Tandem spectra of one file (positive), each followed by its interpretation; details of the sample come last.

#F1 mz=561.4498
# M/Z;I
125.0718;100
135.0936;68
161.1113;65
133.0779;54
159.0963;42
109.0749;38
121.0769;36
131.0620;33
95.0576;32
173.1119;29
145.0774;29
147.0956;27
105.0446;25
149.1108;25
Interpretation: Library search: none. No formula scored well. Small ions: 105.0446 C6H5N2+. Retention time: 4.8 min.

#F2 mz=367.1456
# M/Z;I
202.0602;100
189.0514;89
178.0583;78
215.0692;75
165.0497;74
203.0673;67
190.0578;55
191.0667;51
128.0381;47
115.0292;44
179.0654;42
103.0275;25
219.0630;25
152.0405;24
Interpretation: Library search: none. No formula scored well. Retention time: 4.8 min.

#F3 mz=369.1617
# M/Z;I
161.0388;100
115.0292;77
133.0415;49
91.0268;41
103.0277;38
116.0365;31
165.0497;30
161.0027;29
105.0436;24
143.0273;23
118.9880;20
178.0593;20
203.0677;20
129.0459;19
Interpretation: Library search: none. No formula scored well. Retention time: 4.8 min.

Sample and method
Source: Macrotyphula juncae
Instrument: impact HD
Study design: Wild mushroom fruiting bodies collected at a regional mushroom festival were profiled by untargeted LC-MS/MS to catalogue their metabolites. Samples are many different species with no treatment groups; blanks and QC runs are included.
Setting: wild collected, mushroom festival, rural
Material: mushroom fruiting body tissue
Extract: methanol
Study: Mount Pisgah Mushrooms 2019 Samples
Keywords: Mushrooms, Mount Pisgah
MassIVE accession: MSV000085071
